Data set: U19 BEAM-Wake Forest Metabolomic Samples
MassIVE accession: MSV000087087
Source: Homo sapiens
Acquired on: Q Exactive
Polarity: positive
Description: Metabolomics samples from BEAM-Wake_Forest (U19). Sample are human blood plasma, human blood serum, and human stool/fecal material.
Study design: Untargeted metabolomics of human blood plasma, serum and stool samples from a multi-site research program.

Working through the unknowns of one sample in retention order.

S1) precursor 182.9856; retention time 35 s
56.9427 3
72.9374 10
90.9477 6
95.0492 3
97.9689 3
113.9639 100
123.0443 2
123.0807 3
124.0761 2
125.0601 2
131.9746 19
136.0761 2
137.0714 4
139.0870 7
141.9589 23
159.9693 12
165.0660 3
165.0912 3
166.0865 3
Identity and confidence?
Likely inorganic or metal-containing ion. Confidence 0.80.

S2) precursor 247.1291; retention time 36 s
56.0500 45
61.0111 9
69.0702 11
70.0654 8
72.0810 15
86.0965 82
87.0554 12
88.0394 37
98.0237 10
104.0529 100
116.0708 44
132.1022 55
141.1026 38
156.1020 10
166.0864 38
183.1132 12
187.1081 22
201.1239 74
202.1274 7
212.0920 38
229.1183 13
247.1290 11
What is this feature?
Ion formula C10H19N2O5+; adduct and structure open. Likely class: Carboxylic acids and derivatives. Confidence 1.00.
Annotated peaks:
- 56.0500 = C3H6N+ (C7H13NO5 lost)
- 69.0702 = C5H9+ (C5H10N2O5 lost)
- 70.0654 = C4H8N+ (C6H11NO5 lost)
- 72.0810 = C4H10N+ (C6H9NO5 lost)
- 86.0965 = C5H12N+ (C5H7NO5 lost)
- 87.0554 = C3H7N2O+ (C7H12O4 lost)
- 88.0394 = C3H6NO2+ (C7H13NO3 lost)
- 98.0237 = C4H4NO2+ (C6H15NO3 lost)
- 116.0708 = C5H10NO2+ (C5H9NO3 lost)
- 132.1022 = C6H14NO2+ (C4H5NO3 lost)
- 141.1026 = C7H13N2O+ (C3H6O4 lost)
- 156.1020 = C8H14NO2+ (C2H5NO3 lost)
- 166.0864 = C9H12NO2+ (CH7NO3 lost)
- 183.1132 = C9H15N2O2+ (CH2O2 + H2O lost)
- 187.1081 = C8H15N2O3+ (C2H4O2 lost)
- 201.1239 = C9H17N2O3+ (CH2O2 lost)
- 212.0920 = C10H14NO4+ (H2O + NH3 lost)
- 229.1183 = C10H17N2O4+ (H2O lost)
- 247.1290 = C10H19N2O5+ (precursor)

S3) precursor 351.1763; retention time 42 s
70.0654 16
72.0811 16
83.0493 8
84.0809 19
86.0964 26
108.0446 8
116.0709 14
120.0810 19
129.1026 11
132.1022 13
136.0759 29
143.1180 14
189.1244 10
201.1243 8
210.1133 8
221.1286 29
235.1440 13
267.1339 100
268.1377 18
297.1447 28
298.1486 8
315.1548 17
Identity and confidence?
Likely formula C14H26N2O8 ([M+H]+, ion C14H27N2O8+). Likely class: Carboxylic acids and derivatives. Confidence 0.85.
Annotated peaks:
- 70.0654 = C4H8N+
- 72.0811 = C4H10N+
- 83.0493 = C5H7O+
- 84.0809 = C5H10N+
- 86.0964 = C5H12N+
- 108.0446 = C6H6NO+
- 116.0709 = C5H10NO2+
- 120.0810 = C8H10N+
- 129.1026 = C6H13N2O+
- 132.1022 = C6H14NO2+
- 136.0759 = C8H10NO+
- 143.1180 = C7H15N2O+
- 189.1244 = C8H17N2O3+ (C6H10O5 lost)
- 201.1243 = C9H17N2O3+ (C5H10O5 lost)
- 210.1133 = C11H16NO3+ (C3H11NO5 lost)
- 221.1286 = C12H17N2O2+ (C2H10O6 lost)
- 235.1440 = C13H19N2O2+ (CH8O6 lost)
- 267.1339 = C13H19N2O4+ (CH8O4 lost)
- 297.1447 = C14H21N2O5+ (3 H2O lost)
- 315.1548 = C14H23N2O6+ (2 H2O lost)
Structure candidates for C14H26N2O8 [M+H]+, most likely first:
- CC(C)CC(NC(=O)CNCC(=O)C(O)C(O)C(O)CO)C(=O)O (in silico), p=0.10
- CCC(C)C(NC(=O)CNCC(=O)C(O)C(O)C(O)CO)C(=O)O (in silico), p=0.03
- other, p=0.87

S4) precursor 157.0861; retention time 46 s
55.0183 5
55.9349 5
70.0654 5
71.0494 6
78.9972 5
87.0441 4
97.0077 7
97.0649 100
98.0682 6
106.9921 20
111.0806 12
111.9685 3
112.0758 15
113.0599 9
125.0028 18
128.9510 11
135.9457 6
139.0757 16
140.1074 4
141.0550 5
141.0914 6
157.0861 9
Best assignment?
Likely formula C8H12O3 ([M+H]+, ion C8H13O3+). Confidence 0.81.
Annotated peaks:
- 55.0183 = C3H3O+ (C5H10O2 lost)
- 71.0494 = C4H7O+ (C4H6O2 lost)
- 97.0649 = C6H9O+ (C2H4O2 lost)
- 111.0806 = C7H11O+ (CH2O2 lost)
- 113.0599 = C6H9O2+ (C2H4O lost)
- 139.0757 = C8H11O2+ (H2O lost)
- 141.0550 = C7H9O3+ (CH4 lost)
- 157.0861 = C8H13O3+ (precursor)

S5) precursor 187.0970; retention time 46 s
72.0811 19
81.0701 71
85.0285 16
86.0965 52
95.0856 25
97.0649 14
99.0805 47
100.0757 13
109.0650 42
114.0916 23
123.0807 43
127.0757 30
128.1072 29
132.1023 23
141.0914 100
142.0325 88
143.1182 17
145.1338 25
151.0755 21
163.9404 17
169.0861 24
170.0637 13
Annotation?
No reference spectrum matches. No confident formula. Neutral losses: H2O to 169.0861, CH2O2 to 141.0914, C2H4O2 to 127.0757, CH2O2 + H2O to 123.0807. Fragments with one fitting formula: 169.0861 C9H13O3+, 141.0914 C8H13O2+, 127.0757 C7H11O2+, 123.0807 C8H11O+, 114.0916 C6H12NO+, 109.0650 C7H9O+, 99.0805 C6H11O+, 97.0649 C6H9O+, 95.0856 C7H11+, 85.0285 C4H5O2+, 81.0701 C6H9+.

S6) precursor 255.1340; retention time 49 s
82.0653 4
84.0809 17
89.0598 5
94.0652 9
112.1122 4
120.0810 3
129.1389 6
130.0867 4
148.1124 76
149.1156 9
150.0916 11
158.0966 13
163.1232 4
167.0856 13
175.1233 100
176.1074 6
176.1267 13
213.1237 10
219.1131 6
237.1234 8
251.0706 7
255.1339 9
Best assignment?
[M+H]+ of C12H18N2O4; best candidate, uncertain: pyrraline, NC(CCCCn1c(C=O)ccc1CO)C(=O)O. Likely class: Carboxylic acids and derivatives. Confidence 0.68.
Annotated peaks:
- 84.0809 = C5H10N+ (C7H9NO4 lost)
- 89.0598 = C4H9O2+ (C8H10N2O2 lost)
- 94.0652 = C6H8N+ (C6H11NO4 lost)
- 112.1122 = C7H14N+ (C5H5NO4 lost)
- 130.0867 = C6H12NO2+ (C6H7NO2 lost)
- 148.1124 = C10H14N+ (C2H5NO4 lost)
- 150.0916 = C9H12NO+ (C3H7NO3 lost)
- 158.0966 = C11H12N+ (CH7NO4 lost)
- 175.1233 = C11H15N2+ (CH4O4 lost)
- 176.1074 = C11H14NO+ (CH5NO3 lost)
- 213.1237 = C10H17N2O3+ (C2H2O lost)
- 219.1131 = C12H15N2O2+ (2 H2O lost)
- 237.1234 = C12H17N2O3+ (H2O lost)
- 255.1339 = C12H19N2O4+ (precursor)
Structure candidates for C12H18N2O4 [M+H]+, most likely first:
- pyrraline, NC(CCCCn1c(C=O)ccc1CO)C(=O)O, p=0.68
- NC(CCCCc1cc(CO)[nH]c1C=O)C(=O)O, p=0.04
- other, p=0.28

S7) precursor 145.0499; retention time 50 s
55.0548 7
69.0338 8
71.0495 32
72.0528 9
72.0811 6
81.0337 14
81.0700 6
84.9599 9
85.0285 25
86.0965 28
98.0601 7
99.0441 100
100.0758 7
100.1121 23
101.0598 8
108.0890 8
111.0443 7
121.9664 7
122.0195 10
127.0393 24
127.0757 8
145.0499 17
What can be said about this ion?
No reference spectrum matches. No confident formula. Neutral losses: H2O to 127.0393, CH2O2 to 99.0441, C2H4O2 to 85.0285, C2H2O3 to 71.0495. Fragments with one fitting formula: 127.0393 C6H7O3+, 111.0443 C6H7O2+, 101.0598 C5H9O2+, 99.0441 C5H7O2+, 85.0285 C4H5O2+, 81.0337 C5H5O+, 71.0495 C4H7O+, 69.0338 C4H5O+, 55.0548 C4H7+.

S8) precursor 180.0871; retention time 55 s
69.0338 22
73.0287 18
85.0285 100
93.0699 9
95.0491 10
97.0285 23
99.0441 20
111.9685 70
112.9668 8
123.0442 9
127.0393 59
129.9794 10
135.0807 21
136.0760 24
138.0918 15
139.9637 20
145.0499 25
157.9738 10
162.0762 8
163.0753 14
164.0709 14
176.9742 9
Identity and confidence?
Likely formula C6H10O5 ([M+NH4]+, ion C6H14NO5+). Confidence 0.83.
Annotated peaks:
- 69.0338 = C4H5O+ (C2H9NO4 lost)
- 73.0287 = C3H5O2+ (C3H9NO3 lost)
- 85.0285 = C4H5O2+ (C2H9NO3 lost)
- 97.0285 = C5H5O2+ (CH9NO3 lost)
- 99.0441 = C5H7O2+ (CH7NO3 lost)
- 127.0393 = C6H7O3+ (2 H2O + NH3 lost)
- 145.0499 = C6H9O4+ (H2O + NH3 lost)
- 162.0762 = C6H12NO4+ (H2O lost)
Structure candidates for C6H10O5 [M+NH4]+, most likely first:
- 1,6-anhydro-b-glucose, OC1C2COC(O2)C(O)C1O, p=0.13
- 3,6-anhydro-galactose, OC1OC2COC(C1O)C2O, p=0.05
- 3-Deoxyglucosone, O=CC(=O)CC(O)C(O)CO, p=0.04
- 2,5-Anhydro-mannose, O=CC1OC(CO)C(O)C1O, p=0.04
- O=CC(O)C(O)C1OC1CO, p=0.03
- other, p=0.71

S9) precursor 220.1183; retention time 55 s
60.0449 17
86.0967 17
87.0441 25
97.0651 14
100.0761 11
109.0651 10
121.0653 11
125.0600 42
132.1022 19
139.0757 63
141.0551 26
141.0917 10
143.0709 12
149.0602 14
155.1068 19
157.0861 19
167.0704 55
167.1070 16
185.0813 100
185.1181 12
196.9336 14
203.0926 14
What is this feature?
Ion formula C9H18NO5+; adduct and structure open. A better scan would help confirm this. Confidence 0.98.
Annotated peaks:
- 87.0441 = C4H7O2+ (C5H11NO3 lost)
- 97.0651 = C6H9O+ (C3H9NO4 lost)
- 109.0651 = C7H9O+ (C2H9NO4 lost)
- 121.0653 = C8H9O+ (CH9NO4 lost)
- 125.0600 = C7H9O2+ (C2H9NO3 lost)
- 139.0757 = C8H11O2+ (CH7NO3 lost)
- 141.0551 = C7H9O3+ (C2H9NO2 lost)
- 141.0917 = C8H13O2+ (CH5NO3 lost)
- 143.0709 = C7H11O3+ (C2H7NO2 lost)
- 149.0602 = C9H9O2+ (H9NO3 lost)
- 157.0861 = C8H13O3+ (CH5NO2 lost)
- 167.0704 = C9H11O3+ (2 H2O + NH3 lost)
- 185.0813 = C9H13O4+ (H2O + NH3 lost)
- 203.0926 = C9H15O5+ (NH3 lost)

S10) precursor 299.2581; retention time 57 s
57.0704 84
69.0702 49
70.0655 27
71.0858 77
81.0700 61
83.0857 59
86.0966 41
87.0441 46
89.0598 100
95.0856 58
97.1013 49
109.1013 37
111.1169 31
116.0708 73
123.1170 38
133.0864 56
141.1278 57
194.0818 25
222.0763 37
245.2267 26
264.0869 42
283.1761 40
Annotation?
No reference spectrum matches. No confident formula. Neutral losses: 3 H2O to 245.2267. Fragments with one fitting formula: 141.1278 C9H17O+, 133.0864 C6H13O3+, 123.1170 C9H15+, 111.1169 C8H15+, 109.1013 C8H13+, 97.1013 C7H13+, 95.0856 C7H11+, 89.0598 C4H9O2+, 87.0441 C4H7O2+, 86.0966 C5H12N+, 83.0857 C6H11+, 81.0700 C6H9+, 71.0858 C5H11+, 70.0655 C4H8N+, 69.0702 C5H9+, 57.0704 C4H9+. Possible markers: 133.0864 (polyethylene glycol unit), 89.0598 (polyethylene glycol unit), 86.0966 (leucine or isoleucine immonium).

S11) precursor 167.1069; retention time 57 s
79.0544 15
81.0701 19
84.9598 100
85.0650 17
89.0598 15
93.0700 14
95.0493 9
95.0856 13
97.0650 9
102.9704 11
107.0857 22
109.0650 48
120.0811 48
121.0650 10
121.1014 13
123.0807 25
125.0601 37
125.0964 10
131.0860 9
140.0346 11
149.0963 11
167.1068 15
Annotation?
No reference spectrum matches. No confident formula. Neutral losses: C3H6 to 125.0601, CH2O2 to 121.1014, C2H4O2 to 107.0857, C6H6 to 89.0598. Fragments with one fitting formula: 149.0963 C10H13O+, 125.0964 C8H13O+, 125.0601 C7H9O2+, 123.0807 C8H11O+, 121.1014 C9H13+, 121.0650 C8H9O+, 120.0811 C8H10N+, 109.0650 C7H9O+, 107.0857 C8H11+, 97.0650 C6H9O+, 95.0856 C7H11+, 95.0493 C6H7O+, 93.0700 C7H9+, 89.0598 C4H9O2+, 85.0650 C5H9O+, 81.0701 C6H9+, 79.0544 C6H7+. Possible markers: 120.0811 (phenylalanine immonium), 89.0598 (polyethylene glycol unit).

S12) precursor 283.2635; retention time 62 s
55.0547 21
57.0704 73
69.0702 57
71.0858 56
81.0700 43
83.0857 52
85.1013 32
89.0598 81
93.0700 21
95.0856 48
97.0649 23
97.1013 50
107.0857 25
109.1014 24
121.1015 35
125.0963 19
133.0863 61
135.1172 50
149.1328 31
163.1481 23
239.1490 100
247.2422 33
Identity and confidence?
Ion formula C18H35O2+; adduct and structure open. Confidence 1.00.
Annotated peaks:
- 55.0547 = C4H7+
- 57.0704 = C4H9+
- 69.0702 = C5H9+
- 71.0858 = C5H11+
- 81.0700 = C6H9+
- 83.0857 = C6H11+
- 85.1013 = C6H13+ (C12H22O2 lost)
- 93.0700 = C7H9+ (C11H26O2 lost)
- 95.0856 = C7H11+ (C11H24O2 lost)
- 97.0649 = C6H9O+ (C12H26O lost)
- 97.1013 = C7H13+ (C11H22O2 lost)
- 107.0857 = C8H11+ (C10H24O2 lost)
- 109.1014 = C8H13+ (C10H22O2 lost)
- 121.1015 = C9H13+ (C9H22O2 lost)
- 125.0963 = C8H13O+ (C10H22O lost)
- 135.1172 = C10H15+ (C8H20O2 lost)
- 149.1328 = C11H17+ (C7H18O2 lost)
- 247.2422 = C18H31+ (2 H2O lost)

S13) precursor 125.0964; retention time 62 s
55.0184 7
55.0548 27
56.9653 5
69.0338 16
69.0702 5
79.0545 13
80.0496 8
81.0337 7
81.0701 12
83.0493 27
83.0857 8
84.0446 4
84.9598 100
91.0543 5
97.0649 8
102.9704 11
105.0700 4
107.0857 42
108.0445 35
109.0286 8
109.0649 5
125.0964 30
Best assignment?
Likely formula C8H12O ([M+H]+, ion C8H13O+).

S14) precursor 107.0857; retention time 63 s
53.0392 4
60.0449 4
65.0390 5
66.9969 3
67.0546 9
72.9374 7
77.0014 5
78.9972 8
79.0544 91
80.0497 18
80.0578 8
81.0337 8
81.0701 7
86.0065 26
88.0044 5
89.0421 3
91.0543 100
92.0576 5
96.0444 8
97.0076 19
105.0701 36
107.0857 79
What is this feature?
Ion formula C8H11+; adduct and structure open. A better scan would help confirm this. Confidence 0.97.
Annotated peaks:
- 65.0390 = C5H5+ (C3H6 lost)
- 67.0546 = C5H7+ (C3H4 lost)
- 79.0544 = C6H7+ (C2H4 lost)
- 81.0701 = C6H9+ (C2H2 lost)
- 91.0543 = C7H7+ (CH4 lost)
- 107.0857 = C8H11+ (precursor)

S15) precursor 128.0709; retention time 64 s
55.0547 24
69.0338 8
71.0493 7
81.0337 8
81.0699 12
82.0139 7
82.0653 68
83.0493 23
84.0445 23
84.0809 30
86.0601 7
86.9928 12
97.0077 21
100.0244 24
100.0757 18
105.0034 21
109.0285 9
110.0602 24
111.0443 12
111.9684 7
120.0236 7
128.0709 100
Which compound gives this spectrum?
Likely formula C6H9NO2 ([M+H]+, ion C6H10NO2+). Confidence 0.76.
Annotated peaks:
- 55.0547 = C4H7+ (C2H3NO2 lost)
- 69.0338 = C4H5O+ (C2H5NO lost)
- 71.0493 = C4H7O+ (C2H3NO lost)
- 81.0337 = C5H5O+ (CH5NO lost)
- 82.0653 = C5H8N+ (CH2O2 lost)
- 83.0493 = C5H7O+ (CH3NO lost)
- 84.0445 = C4H6NO+ (C2H4O lost)
- 84.0809 = C5H10N+ (CO2 lost)
- 86.0601 = C4H8NO+ (C2H2O lost)
- 100.0757 = C5H10NO+ (CO lost)
- 110.0602 = C6H8NO+ (H2O lost)
- 111.0443 = C6H7O2+ (NH3 lost)
- 128.0709 = C6H10NO2+ (precursor)
Structure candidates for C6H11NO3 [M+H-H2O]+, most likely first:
- Allysine, NC(CCCC=O)C(=O)O, p=0.10
- 5-oxo-norleucine, CC(=O)CCC(N)C(=O)O, p=0.05
- other, p=0.85

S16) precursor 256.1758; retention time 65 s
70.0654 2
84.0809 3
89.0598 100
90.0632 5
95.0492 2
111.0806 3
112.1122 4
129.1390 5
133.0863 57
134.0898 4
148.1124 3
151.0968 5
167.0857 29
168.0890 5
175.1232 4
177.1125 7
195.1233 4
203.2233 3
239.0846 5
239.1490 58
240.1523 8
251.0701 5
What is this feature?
[M+NH4]+ of C10H22O6; probably pentaethylene glycol, OCCOCCOCCOCCOCCO or a near isomer. Confidence 0.80.
Annotated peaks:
- 89.0598 = C4H9O2+ (C6H17NO4 lost)
- 133.0863 = C6H13O3+ (C4H13NO3 lost)
- 151.0968 = C6H15O4+ (C4H11NO2 lost)
- 177.1125 = C8H17O4+ (C2H9NO2 lost)
- 239.1490 = C10H23O6+ (NH3 lost)
Structure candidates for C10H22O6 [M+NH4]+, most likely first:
- pentaethylene glycol, OCCOCCOCCOCCOCCO, p=0.43
- other, p=0.57

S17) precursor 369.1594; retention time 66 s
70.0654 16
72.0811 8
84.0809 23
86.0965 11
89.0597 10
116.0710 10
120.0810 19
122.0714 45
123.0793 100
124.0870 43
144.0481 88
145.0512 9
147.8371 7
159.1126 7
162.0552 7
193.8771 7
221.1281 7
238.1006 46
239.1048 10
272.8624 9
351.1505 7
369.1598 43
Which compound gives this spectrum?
Best ion formula, uncertain: C16H25N4O4S+. Confidence 0.70.
Annotated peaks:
- 70.0654 = C4H8N+
- 72.0811 = C4H10N+
- 84.0809 = C5H10N+
- 86.0965 = C5H12N+
- 116.0710 = C5H10NO2+
- 120.0810 = C8H10N+
- 122.0714 = C6H8N3+
- 123.0793 = C6H9N3+•
- 124.0870 = C6H10N3+
- 144.0481 = C6H10NOS+
- 159.1126 = C7H15N2O2+
- 162.0552 = C9H8NO2+
- 221.1281 = C12H17N2O2+ (C4H8N2O2S lost)
- 238.1006 = C11H16N3OS+ (C5H9NO3 lost)
- 369.1598 = C16H25N4O4S+ (precursor)

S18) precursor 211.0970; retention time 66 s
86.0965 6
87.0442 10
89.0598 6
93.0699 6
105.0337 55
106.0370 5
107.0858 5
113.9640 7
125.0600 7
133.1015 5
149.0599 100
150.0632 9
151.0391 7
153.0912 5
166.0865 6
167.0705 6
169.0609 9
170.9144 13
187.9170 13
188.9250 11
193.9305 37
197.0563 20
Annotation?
Best ion formula, uncertain: C11H15O4+. Confidence 0.54.
Annotated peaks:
- 87.0442 = C4H7O2+ (C7H8O2 lost)
- 89.0598 = C4H9O2+ (C7H6O2 lost)
- 93.0699 = C7H9+ (C4H6O4 lost)
- 105.0337 = C7H5O+ (C4H10O3 lost)
- 107.0858 = C8H11+ (C3H4O4 lost)
- 125.0600 = C7H9O2+ (C4H6O2 lost)
- 133.1015 = C10H13+ (CH2O4 lost)
- 149.0599 = C9H9O2+ (C2H6O2 lost)
- 151.0391 = C8H7O3+ (C3H8O lost)
- 153.0912 = C9H13O2+ (C2H2O2 lost)
- 167.0705 = C9H11O3+ (C2H4O lost)
Structure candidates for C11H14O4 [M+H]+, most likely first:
- 2-(2-Hydroxyethoxy)ethyl benzoate, O=C(OCCOCCO)c1ccccc1, p=0.32
- other, p=0.68

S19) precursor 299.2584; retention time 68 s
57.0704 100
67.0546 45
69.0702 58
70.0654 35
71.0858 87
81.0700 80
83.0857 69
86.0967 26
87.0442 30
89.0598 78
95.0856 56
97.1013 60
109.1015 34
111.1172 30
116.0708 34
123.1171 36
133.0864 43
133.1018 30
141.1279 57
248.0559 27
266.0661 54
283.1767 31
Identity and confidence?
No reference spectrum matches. No confident formula. Fragments with one fitting formula: 141.1279 C9H17O+, 133.0864 C6H13O3+, 123.1171 C9H15+, 111.1172 C8H15+, 109.1015 C8H13+, 97.1013 C7H13+, 95.0856 C7H11+, 89.0598 C4H9O2+, 87.0442 C4H7O2+, 86.0967 C5H12N+, 83.0857 C6H11+, 81.0700 C6H9+, 71.0858 C5H11+, 70.0654 C4H8N+, 69.0702 C5H9+, 67.0546 C5H7+, 57.0704 C4H9+. Possible markers: 133.0864 (polyethylene glycol unit), 89.0598 (polyethylene glycol unit), 86.0967 (leucine or isoleucine immonium).

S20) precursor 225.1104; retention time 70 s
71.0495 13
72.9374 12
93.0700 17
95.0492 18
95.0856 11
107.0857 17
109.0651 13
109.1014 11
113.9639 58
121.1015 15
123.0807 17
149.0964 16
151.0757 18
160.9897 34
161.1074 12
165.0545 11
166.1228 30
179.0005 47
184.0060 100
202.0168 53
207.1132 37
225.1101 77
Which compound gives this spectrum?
Best ion formula, uncertain: C10H18NaO4+. A better scan would help confirm this. Some main peaks are unassigned, so the spectrum may be mixed.

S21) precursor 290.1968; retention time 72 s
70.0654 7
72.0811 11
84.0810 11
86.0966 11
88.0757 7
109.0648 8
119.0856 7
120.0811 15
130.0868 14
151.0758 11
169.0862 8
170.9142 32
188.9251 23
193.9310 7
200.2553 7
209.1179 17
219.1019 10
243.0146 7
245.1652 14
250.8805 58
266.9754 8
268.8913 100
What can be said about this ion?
Ion formula C14H28NO5+; adduct and structure open. A better scan would help confirm this. Some main peaks are unassigned, so the spectrum may be mixed.

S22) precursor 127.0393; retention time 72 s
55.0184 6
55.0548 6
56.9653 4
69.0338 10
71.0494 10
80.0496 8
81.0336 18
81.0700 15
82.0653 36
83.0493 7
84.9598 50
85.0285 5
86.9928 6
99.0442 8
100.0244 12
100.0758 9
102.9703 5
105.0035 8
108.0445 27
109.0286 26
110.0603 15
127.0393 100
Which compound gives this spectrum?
Best ion formula, uncertain: C6H7O3+. A better scan would help confirm this.
